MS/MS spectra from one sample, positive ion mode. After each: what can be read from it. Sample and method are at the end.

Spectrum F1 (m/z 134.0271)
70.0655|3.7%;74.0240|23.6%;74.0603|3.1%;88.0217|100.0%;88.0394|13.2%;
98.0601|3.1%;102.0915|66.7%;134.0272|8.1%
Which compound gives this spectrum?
Likely Thiazolidine-4-carboxylic acid, O=C(O)C1CSCN1 (C4H7NO2S, [M+H]+). Class: Carboxylic acids and derivatives. Retention time: 62 s.
Ranked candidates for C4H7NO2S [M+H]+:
  Thiazolidine-4-carboxylic acid, O=C(O)C1CSCN1: 83%
  3,4-dihydro-2H-1,3-thiazole-1-carboxylic acid, O=C(O)S1=CCNC1: 4%
  none of these: 13%
Peak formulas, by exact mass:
  74.0240 = C2H4NO2+ (loss of C2H4S)
  88.0217 = C3H6NS+ (loss of CH2O2)
  88.0394 = C3H6NO2+ (loss of CH2S)
  134.0272 = precursor

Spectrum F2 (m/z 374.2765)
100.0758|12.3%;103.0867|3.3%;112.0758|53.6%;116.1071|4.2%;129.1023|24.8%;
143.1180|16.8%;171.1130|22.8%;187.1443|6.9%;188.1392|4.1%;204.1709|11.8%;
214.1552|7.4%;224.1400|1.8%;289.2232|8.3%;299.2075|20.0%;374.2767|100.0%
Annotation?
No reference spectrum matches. Formula candidates: C17H36N5O4+, score 0.73. The first would be C17H35N5O4 as [M+H]+. If C17H36N5O4+: fragment formulas: 299.2075 C14H27N4O3+, 289.2232 C13H29N4O3+, 214.1552 C10H20N3O2+, 204.1709 C9H22N3O2+, 188.1392 C8H18N3O2+, 187.1443 C9H19N2O2+, 171.1130 C8H15N2O2+, 143.1180 C7H15N2O+, 129.1023 C6H13N2O+, 116.1071 C6H14NO+, 112.0758 C6H10NO+, 103.0867 C4H11N2O+, 100.0758 C5H10NO+. Retention time: 64 s.

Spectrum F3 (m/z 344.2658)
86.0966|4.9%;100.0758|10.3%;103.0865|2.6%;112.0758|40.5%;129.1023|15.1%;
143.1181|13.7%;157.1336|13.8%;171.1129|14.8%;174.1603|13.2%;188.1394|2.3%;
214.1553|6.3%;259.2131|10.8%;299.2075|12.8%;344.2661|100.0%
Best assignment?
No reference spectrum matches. Formula candidates: C16H34N5O3+, score 0.73. The first would be C16H33N5O3 as [M+H]+. If C16H34N5O3+: fragment formulas: 299.2075 C14H27N4O3+, 259.2131 C12H27N4O2+, 214.1553 C10H20N3O2+, 188.1394 C8H18N3O2+, 174.1603 C8H20N3O+, 171.1129 C8H15N2O2+, 157.1336 C8H17N2O+, 143.1181 C7H15N2O+, 129.1023 C6H13N2O+, 112.0758 C6H10NO+, 103.0865 C4H11N2O+, 100.0758 C5H10NO+, 86.0966 C5H12N+. Neutral losses: C2H7N to 299.2075. Retention time: 65 s.

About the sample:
Organism or sample type: Penicillium
MS platform: Q Exactive
Study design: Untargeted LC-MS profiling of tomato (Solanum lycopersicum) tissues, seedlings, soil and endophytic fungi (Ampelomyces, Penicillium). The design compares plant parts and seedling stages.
Extract: methanol-water (1:1)
Time: 1 week
Material: fungal Mycelia
Method: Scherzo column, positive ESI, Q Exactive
Project: Tomato Endophyte Positive Mode
Tags: Tomato, Endophyte
Repository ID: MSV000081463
